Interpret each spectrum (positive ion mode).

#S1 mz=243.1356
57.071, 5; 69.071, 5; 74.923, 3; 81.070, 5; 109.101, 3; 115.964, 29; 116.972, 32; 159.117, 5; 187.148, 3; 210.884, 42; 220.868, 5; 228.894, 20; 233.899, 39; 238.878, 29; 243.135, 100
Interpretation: Small ions: 159.117 C12H15+, 109.101 C8H13+, 81.070 C6H9+, 57.071 C4H9+. Retention time: 6.1 min.

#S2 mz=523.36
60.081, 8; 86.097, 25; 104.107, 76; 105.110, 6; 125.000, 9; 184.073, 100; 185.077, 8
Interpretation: Composition C26H53NO7P+; not identified further. Likely class: Glycerophospholipids. The selected precursor is its M+1 isotope peak. Retention time: 6.2 min.

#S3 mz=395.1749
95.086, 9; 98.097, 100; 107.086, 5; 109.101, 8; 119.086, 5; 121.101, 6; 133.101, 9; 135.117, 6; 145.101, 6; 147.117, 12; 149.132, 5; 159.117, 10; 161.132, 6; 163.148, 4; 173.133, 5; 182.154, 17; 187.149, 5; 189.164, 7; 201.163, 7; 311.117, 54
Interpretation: Small ions: 161.132 C12H17+, 159.117 C12H15+, 147.117 C11H15+, 145.101 C11H13+, 119.086 C9H11+, 109.101 C8H13+, 107.086 C8H11+, 98.097 C6H12N+, 95.086 C7H11+. Retention time: 6.2 min.

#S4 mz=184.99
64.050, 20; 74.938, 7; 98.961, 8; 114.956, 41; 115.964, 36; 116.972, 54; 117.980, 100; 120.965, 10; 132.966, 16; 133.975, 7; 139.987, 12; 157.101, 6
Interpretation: Likely inorganic or metal-containing ion. Retention time: 6.2 min.

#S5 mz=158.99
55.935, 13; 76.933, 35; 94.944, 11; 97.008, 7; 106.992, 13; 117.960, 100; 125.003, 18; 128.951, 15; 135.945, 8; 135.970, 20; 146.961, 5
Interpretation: Likely inorganic or metal-containing ion. Retention time: 6.2 min.

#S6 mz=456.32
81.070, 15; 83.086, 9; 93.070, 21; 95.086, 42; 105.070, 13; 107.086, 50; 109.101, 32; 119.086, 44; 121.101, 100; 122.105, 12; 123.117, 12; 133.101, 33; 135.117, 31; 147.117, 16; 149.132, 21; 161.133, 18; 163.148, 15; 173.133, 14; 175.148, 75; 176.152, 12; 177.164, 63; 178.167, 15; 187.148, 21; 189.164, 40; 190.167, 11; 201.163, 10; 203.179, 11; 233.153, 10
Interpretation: Best ion formula, uncertain: C29H43O4+. The selected precursor is its M+1 isotope peak. Retention time: 6.3 min.

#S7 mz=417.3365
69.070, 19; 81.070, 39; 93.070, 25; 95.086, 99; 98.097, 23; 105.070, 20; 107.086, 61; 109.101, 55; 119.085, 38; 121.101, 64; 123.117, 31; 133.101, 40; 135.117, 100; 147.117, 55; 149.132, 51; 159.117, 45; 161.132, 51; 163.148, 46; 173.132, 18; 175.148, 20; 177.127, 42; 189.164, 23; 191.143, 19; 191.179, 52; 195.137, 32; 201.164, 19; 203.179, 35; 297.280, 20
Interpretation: Small ions: 173.132 C13H17+, 163.148 C12H19+, 161.132 C12H17+, 159.117 C12H15+, 149.132 C11H17+, 147.117 C11H15+, 123.117 C9H15+, 119.085 C9H11+, 109.101 C8H13+, 107.086 C8H11+, 105.070 C8H9+, 98.097 C6H12N+, 95.086 C7H11+, 93.070 C7H9+, 81.070 C6H9+, 69.070 C5H9+. Retention time: 6.3 min.

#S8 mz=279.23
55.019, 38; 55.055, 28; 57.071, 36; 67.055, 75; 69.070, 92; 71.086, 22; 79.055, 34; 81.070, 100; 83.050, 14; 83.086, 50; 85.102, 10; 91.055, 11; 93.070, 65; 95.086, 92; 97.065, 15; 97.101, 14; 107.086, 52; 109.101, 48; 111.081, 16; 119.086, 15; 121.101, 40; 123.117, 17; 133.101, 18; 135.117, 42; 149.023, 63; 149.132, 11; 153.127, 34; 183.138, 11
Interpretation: Small ions: 153.127 C10H17O+, 149.132 C11H17+, 119.086 C9H11+, 97.101 C7H13+, 85.102 C6H13+, 83.086 C6H11+, 79.055 C6H7+, 71.086 C5H11+, 69.070 C5H9+, 67.055 C5H7+. Retention time: 6.3 min.

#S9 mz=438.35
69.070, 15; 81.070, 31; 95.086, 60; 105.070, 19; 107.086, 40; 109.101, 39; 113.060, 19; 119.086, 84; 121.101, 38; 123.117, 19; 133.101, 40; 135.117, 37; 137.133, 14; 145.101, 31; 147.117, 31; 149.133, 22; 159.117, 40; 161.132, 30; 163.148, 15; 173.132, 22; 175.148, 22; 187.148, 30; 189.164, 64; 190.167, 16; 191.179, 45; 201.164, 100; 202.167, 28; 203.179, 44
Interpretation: Small ions: 173.132 C13H17+, 163.148 C12H19+, 161.132 C12H17+, 159.117 C12H15+, 149.133 C11H17+, 147.117 C11H15+, 145.101 C11H13+, 137.133 C10H17+, 123.117 C9H15+, 119.086 C9H11+, 113.060 C6H9O2+, 109.101 C8H13+, 107.086 C8H11+, 105.070 C8H9+, 95.086 C7H11+, 81.070 C6H9+, 69.070 C5H9+. Retention time: 6.3 min.

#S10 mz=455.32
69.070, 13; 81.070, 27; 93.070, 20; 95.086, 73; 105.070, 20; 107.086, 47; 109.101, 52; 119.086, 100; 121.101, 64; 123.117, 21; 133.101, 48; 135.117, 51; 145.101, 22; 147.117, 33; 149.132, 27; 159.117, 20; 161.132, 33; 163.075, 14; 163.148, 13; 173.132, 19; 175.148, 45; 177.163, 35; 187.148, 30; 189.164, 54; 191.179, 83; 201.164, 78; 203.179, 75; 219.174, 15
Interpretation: Small ions: 163.148 C12H19+, 161.132 C12H17+, 159.117 C12H15+, 149.132 C11H17+, 147.117 C11H15+, 145.101 C11H13+, 123.117 C9H15+, 119.086 C9H11+, 109.101 C8H13+, 107.086 C8H11+, 105.070 C8H9+, 95.086 C7H11+, 93.070 C7H9+, 81.070 C6H9+, 69.070 C5H9+. Retention time: 6.3 min.

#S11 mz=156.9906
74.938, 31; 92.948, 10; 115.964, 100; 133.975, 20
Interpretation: Likely inorganic or metal-containing ion. Retention time: 6.3 min.

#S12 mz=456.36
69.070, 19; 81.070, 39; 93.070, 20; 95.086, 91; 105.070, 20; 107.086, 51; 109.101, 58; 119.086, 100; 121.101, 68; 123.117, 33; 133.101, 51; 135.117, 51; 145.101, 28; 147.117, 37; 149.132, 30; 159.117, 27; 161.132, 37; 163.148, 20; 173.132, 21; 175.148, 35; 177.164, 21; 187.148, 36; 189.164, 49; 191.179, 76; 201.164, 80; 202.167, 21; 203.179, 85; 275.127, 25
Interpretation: Small ions: 173.132 C13H17+, 163.148 C12H19+, 161.132 C12H17+, 159.117 C12H15+, 149.132 C11H17+, 147.117 C11H15+, 145.101 C11H13+, 123.117 C9H15+, 119.086 C9H11+, 109.101 C8H13+, 107.086 C8H11+, 105.070 C8H9+, 95.086 C7H11+, 93.070 C7H9+, 81.070 C6H9+, 69.070 C5H9+. Retention time: 6.3 min.

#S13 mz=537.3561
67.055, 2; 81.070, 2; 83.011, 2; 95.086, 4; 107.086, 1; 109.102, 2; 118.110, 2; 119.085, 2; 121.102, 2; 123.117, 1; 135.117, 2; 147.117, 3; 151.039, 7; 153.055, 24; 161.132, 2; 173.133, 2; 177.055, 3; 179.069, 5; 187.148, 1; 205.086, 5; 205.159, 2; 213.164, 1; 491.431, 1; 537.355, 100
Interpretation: Small ions: 173.133 C13H17+, 153.055 C8H9O3+, 147.117 C11H15+, 123.117 C9H15+, 119.085 C9H11+, 109.102 C8H13+, 107.086 C8H11+, 95.086 C7H11+, 81.070 C6H9+, 67.055 C5H7+. Retention time: 6.4 min.

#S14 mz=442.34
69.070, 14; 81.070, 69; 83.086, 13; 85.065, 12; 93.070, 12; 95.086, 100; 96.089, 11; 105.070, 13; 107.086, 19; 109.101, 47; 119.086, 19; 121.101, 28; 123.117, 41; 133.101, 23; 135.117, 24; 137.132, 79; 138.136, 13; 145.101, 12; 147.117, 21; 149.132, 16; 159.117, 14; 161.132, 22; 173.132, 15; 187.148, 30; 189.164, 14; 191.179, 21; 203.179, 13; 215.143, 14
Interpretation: Ion C29H45O3+, likely [M+H]+ of C29H44O3; structure open. The selected precursor is its M+1 isotope peak. Retention time: 6.4 min.

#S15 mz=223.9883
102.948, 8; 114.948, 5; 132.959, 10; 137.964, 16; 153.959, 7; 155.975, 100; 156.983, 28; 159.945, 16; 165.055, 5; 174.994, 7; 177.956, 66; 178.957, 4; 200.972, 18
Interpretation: Likely inorganic or metal-containing ion. Retention time: 6.4 min.

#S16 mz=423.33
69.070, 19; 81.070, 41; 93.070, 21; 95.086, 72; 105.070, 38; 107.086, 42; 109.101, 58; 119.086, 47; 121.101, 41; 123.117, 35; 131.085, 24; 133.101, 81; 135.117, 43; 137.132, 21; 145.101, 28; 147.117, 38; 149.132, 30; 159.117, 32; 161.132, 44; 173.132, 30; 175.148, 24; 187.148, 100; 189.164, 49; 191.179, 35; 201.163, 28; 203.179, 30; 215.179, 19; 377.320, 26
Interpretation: Small ions: 173.132 C13H17+, 161.132 C12H17+, 159.117 C12H15+, 149.132 C11H17+, 147.117 C11H15+, 145.101 C11H13+, 137.132 C10H17+, 131.085 C10H11+, 123.117 C9H15+, 119.086 C9H11+, 109.101 C8H13+, 107.086 C8H11+, 105.070 C8H9+, 95.086 C7H11+, 93.070 C7H9+, 81.070 C6H9+, 69.070 C5H9+. Retention time: 6.4 min.

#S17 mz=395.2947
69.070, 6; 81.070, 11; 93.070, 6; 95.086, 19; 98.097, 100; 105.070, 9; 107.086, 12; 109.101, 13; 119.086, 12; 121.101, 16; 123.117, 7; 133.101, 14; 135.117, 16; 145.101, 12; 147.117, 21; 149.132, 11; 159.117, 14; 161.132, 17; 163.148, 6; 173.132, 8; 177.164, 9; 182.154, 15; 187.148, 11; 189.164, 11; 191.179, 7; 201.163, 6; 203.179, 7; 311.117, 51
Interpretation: Small ions: 173.132 C13H17+, 163.148 C12H19+, 161.132 C12H17+, 159.117 C12H15+, 149.132 C11H17+, 147.117 C11H15+, 145.101 C11H13+, 123.117 C9H15+, 119.086 C9H11+, 109.101 C8H13+, 107.086 C8H11+, 105.070 C8H9+, 98.097 C6H12N+, 95.086 C7H11+, 93.070 C7H9+, 81.070 C6H9+, 69.070 C5H9+. Retention time: 6.4 min.

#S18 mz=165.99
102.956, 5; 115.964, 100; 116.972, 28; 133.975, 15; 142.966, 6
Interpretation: Likely inorganic or metal-containing ion. Retention time: 6.4 min.

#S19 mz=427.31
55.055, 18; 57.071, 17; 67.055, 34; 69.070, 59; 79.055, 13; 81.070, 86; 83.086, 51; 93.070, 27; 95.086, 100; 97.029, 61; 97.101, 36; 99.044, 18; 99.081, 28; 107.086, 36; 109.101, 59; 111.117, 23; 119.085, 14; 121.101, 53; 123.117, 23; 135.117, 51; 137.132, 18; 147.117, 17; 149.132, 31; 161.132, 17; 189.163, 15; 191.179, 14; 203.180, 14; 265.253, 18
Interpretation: Small ions: 149.132 C11H17+, 147.117 C11H15+, 137.132 C10H17+, 123.117 C9H15+, 119.085 C9H11+, 111.117 C8H15+, 109.101 C8H13+, 107.086 C8H11+, 99.081 C6H11O+, 99.044 C5H7O2+, 97.101 C7H13+, 97.029 C5H5O2+, 95.086 C7H11+, 93.070 C7H9+, 83.086 C6H11+, 81.070 C6H9+, 79.055 C6H7+, 69.070 C5H9+, 67.055 C5H7+, 55.055 C4H7+. Retention time: 6.4 min.

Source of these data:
Organism or sample type: Euphorbiaceae
Acquired on: Q-Exactive Plus
Study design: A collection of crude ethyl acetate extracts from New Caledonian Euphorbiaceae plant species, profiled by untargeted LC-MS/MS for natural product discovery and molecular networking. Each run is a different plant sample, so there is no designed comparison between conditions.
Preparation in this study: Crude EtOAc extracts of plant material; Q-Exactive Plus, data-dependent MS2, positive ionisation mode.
Run details: material: plant crude extract; method: Q-Exactive Plus, ddMS2, positive mode; extract: ethyl acetate; setting: New Caledonia
Data set: New Caledonian Euphorbiaceae part1
MassIVE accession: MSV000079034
